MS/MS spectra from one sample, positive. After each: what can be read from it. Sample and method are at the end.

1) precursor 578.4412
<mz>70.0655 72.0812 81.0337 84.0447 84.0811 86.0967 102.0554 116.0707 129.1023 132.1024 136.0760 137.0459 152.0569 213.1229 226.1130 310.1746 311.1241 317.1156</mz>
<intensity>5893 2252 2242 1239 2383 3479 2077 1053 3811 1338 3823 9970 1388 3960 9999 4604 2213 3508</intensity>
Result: Fragments with one fitting formula: 137.0459 C5H5N4O+, 136.0760 C8H10NO+, 129.1023 C6H13N2O+, 86.0967 C5H12N+, 84.0811 C5H10N+, 81.0337 C5H5O+, 72.0812 C4H10N+, 70.0655 C4H8N+. Often a marker: 136.0760 (tyrosine immonium), 86.0967 (leucine or isoleucine immonium), 84.0811 (lysine or pipecolate immonium); isomers are possible. No formula scored well. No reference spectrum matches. Observed at 22 s.

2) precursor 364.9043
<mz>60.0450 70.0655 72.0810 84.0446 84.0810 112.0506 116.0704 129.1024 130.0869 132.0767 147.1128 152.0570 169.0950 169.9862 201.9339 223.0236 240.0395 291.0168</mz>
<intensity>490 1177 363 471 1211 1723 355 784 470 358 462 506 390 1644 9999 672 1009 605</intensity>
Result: Reads as inorganic or metal-containing ion. A better scan would help confirm this. (p = 0.70). Observed at 18 s.

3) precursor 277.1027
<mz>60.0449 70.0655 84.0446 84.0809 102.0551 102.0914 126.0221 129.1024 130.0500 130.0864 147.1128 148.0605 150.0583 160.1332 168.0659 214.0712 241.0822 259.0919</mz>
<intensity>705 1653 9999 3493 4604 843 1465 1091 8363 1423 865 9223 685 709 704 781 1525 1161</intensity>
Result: Losses from the precursor: H2O to 259.0919, 2 H2O to 241.0822, C5H7NO3 to 148.0605. Assigned ions: 148.0605 C5H10NO4+, 130.0500 C5H8NO3+, 102.0551 C4H8NO2+, 84.0446 C4H6NO+. [M+H]+ of C10H16N2O7, probably .gamma.-Glutamyl-L-glutamic Acid, NC(CCC(=O)NC(CCC(=O)O)C(=O)O)C(=O)O. Class: Carboxylic acids and derivatives. (p = 0.78). Observed at 19 s.
Candidates for C10H16N2O7 [M+H]+, with the chance of each: 78% .gamma.-Glutamyl-L-glutamic Acid, NC(CCC(=O)NC(CCC(=O)O)C(=O)O)C(=O)O; 5% Glu-glu, NC(CCC(=O)O)C(=O)NC(CCC(=O)O)C(=O)O; 17% none of these

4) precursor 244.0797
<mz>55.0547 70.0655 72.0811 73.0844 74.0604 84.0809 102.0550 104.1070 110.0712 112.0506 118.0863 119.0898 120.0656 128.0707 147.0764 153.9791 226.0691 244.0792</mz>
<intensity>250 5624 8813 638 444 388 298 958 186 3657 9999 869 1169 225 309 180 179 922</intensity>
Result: C8H15NNaO6+; most likely C8H15NO6 as [M+Na]+. No structure assigned. A better scan would help confirm this. (p = 0.88). Observed at 18 s.
Candidates for C8H15NO6 [M+Na]+, with the chance of each: 39% N-acetylglucosamine, CC(=O)NC1C(O)OC(CO)C(O)C1O; 6% N-Acetyl-D-Mannosamine, CC(=O)NC(C=O)C(O)C(O)C(O)CO; 6% CN(C=O)C1C(O)OC(CO)C(O)C1O; 49% none of these

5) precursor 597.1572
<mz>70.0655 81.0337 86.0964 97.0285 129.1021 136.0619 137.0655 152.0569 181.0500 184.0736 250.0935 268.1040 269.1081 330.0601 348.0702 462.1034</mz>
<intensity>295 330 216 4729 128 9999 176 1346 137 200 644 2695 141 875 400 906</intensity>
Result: [M+H]+ of C20H25N10O10P; a weak lead is Nc1ncnc2c1ncn2C1OC(COP(=O)(O)OC2C(CO)OC(n3cnc4c(N)ncnc43)C2O)C(O)C1O or something close to it. Class: Purine nucleotides. (p = 0.52). Observed at 24 s.
Candidates for C20H25N10O10P [M+H]+, with the chance of each: 32% Nc1ncnc2c1ncn2C1OC(COP(=O)(O)OC2C(CO)OC(n3cnc4c(N)ncnc43)C2O)C(O)C1O; 10% Nc1ncnc2c1ncn2C1OC(COP(=O)(O)OC2C(O)C(CO)OC2n2cnc3c(N)ncnc32)C(O)C1O; 4% Nc1ncnc2c1ncn2C1OC(COP(=O)(O)OCC2OC(n3cnc4c(N)ncnc43)C(O)C2O)C(O)C1O; 4% COC1OC(n2cnc3c(N)ncnc32)C(O)C1OP(=O)(O)OCC1OC(n2cnc3c(N)ncnc32)C(O)C1O; 50% none of these

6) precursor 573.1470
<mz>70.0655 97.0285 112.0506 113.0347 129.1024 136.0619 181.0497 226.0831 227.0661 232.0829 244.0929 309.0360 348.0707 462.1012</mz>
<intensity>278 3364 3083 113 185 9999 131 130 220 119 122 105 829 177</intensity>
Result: [M+H]+ of C19H25N8O11P; a weak lead is Nc1ccn(C2OC(CO)C(O)C2OP(=O)(O)OCC2OC(n3cnc4c(N)ncnc43)C(O)C2O)c(=O)n1 or something close to it. Class: Pyrimidine nucleotides. A better scan would help confirm this. (p = 0.52). Observed at 23 s.
Candidates for C19H25N8O11P [M+H]+, with the chance of each: 28% Nc1ccn(C2OC(COP(=O)(O)OC3C(CO)OC(n4cnc5c(N)ncnc54)C3O)C(O)C2O)c(=O)n1; 12% Nc1ccn(C2OC(CO)C(O)C2OP(=O)(O)OCC2OC(n3cnc4c(N)ncnc43)C(O)C2O)c(=O)n1; 10% CpA, Nc1ccn(C2OC(CO)C(OP(=O)(O)OCC3OC(n4cnc5c(N)ncnc54)C(O)C3O)C2O)c(=O)n1; 5% Nc1ccn(C2OC(COP(=O)(O)OC3C(O)C(CO)OC3n3cnc4c(N)ncnc43)C(O)C2O)c(=O)n1; 45% none of these

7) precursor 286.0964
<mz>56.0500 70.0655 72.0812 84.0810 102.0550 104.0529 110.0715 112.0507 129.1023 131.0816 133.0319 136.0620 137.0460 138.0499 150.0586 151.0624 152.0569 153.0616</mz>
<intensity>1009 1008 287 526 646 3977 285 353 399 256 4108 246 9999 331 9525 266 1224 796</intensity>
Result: Fragments with one fitting formula: 137.0460 C5H5N4O+, 102.0550 C4H8NO2+, 84.0810 C5H10N+, 70.0655 C4H8N+, 56.0500 C3H6N+. Ranked ion formulas (unconfirmed): C10H16N5O3S+ (score 0.29, explains 100%). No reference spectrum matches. Observed at 21 s.

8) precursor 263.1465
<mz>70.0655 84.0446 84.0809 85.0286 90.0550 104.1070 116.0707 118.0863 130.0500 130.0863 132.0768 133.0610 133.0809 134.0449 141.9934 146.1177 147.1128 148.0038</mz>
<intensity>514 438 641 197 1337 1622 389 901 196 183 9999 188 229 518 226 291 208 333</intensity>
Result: [2M+H]+ of C4H9N3O2, probably Creatine, CN(CC(=O)O)C(=N)N. Class: Carboxylic acids and derivatives. This ion alone may not settle the call. (p = 0.78). Observed at 17 s.

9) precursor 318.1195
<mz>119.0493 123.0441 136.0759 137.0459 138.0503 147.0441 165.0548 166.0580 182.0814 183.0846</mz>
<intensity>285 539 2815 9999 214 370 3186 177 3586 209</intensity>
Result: Fragments with one fitting formula: 136.0759 C8H10NO+, 123.0441 C7H7O2+. Often a marker: 136.0759 (tyrosine immonium); isomers are possible. Ranked ion formulas (unconfirmed): C14H24NO3S2+ (score 0.52, explains 96%); C14H16N5O4+ (score 0.48, explains 92%). Top candidate: [M+H]+ of C14H23NO3S2. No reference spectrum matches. Observed at 20 s.

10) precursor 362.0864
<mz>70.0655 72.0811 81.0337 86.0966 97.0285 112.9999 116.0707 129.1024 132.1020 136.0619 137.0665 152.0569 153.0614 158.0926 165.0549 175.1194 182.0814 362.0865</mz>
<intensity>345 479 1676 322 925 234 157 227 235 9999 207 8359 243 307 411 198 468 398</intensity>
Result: C11H17N5O7P+; most likely C11H16N5O7P as [M+H]+. No structure assigned. (p = 0.93). Observed at 21 s.
Candidates for C11H16N5O7P [M+H]+, with the chance of each: 30% COP(=O)(O)OCC1OC(n2cnc3c(N)ncnc32)C(O)C1O; 6% 2'-O-methyladenosine 5'-monophosphate, COC1C(O)C(COP(=O)(O)O)OC1n1cnc2c(N)ncnc21; 64% none of these

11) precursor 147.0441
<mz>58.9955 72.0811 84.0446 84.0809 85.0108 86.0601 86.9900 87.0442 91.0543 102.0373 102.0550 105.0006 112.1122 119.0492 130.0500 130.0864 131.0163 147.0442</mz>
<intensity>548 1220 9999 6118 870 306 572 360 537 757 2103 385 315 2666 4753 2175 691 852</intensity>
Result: Losses from the precursor: CO to 119.0492. Fragments with one fitting formula: 91.0543 C7H7+, 84.0809 C5H10N+, 84.0446 C4H6NO+, 72.0811 C4H10N+. Often a marker: 84.0809 (lysine or pipecolate immonium), 84.0446 (glutamate or glutamine fragment); isomers are possible. No formula scored well. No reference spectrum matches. Observed at 21 s.

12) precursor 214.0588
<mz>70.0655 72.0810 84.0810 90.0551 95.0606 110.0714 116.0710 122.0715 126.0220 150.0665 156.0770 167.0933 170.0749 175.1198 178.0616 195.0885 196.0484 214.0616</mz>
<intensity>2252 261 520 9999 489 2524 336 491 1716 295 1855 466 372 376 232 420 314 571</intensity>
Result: Ion formula probably C6H13KN3O3+. A better scan would help confirm this. (p = 0.74). Observed at 17 s.
Candidates for C6H13N3O3 [M+K]+, with the chance of each: 18% Citrulline, NC(=O)NCCCC(N)C(=O)O; 82% none of these

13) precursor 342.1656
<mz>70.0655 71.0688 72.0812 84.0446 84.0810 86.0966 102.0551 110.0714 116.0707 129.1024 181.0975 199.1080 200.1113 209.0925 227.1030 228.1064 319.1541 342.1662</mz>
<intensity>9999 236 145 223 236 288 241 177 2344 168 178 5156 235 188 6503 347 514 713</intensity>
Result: Fragment formulas: 227.1030 C10H15N2O4+, 199.1080 C9H15N2O3+, 116.0707 C5H10NO2+, 70.0655 C4H8N+. Likely Pro-Glu-Pro, O=C(O)CCC(NC(=O)C1CCCN1)C(=O)N1CCCC1C(=O)O or a close isomer (C15H23N3O6, [M+H]+). Class: Polypeptides. (p = 0.73). Observed at 24 s.
Candidates for C15H23N3O6 [M+H]+, with the chance of each: 73% Pro-Glu-Pro, O=C(O)CCC(NC(=O)C1CCCN1)C(=O)N1CCCC1C(=O)O; 27% none of these

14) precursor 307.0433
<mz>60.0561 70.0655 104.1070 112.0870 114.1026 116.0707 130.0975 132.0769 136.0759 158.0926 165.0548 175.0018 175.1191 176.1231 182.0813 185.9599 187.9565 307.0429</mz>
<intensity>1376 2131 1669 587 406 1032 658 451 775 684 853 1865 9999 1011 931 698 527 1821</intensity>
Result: Losses from the precursor: C5H8O4 to 175.0018. Fragments with one fitting formula: 158.0926 C6H12N3O2+, 116.0707 C5H10NO2+, 112.0870 C5H10N3+, 104.1070 C5H14NO+, 70.0655 C4H8N+. Often a marker: 104.1070 (choline), 70.0655 (proline immonium); isomers are possible. No formula scored well. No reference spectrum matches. Observed at 17 s.

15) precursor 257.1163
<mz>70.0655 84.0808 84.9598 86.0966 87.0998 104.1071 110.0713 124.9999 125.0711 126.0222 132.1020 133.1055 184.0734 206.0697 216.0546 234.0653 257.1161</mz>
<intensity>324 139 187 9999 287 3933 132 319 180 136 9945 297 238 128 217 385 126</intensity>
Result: Ranked ion formulas (unconfirmed): C8H21N2O5S+ (score 0.75, explains 73%). Top candidate: [M+H]+ of C8H20N2O5S. Under C8H21N2O5S+: peaks explained: 132.1020 C6H14NO2+, 104.1071 C5H14NO+, 86.0966 C5H12N+. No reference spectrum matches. Observed at 23 s.
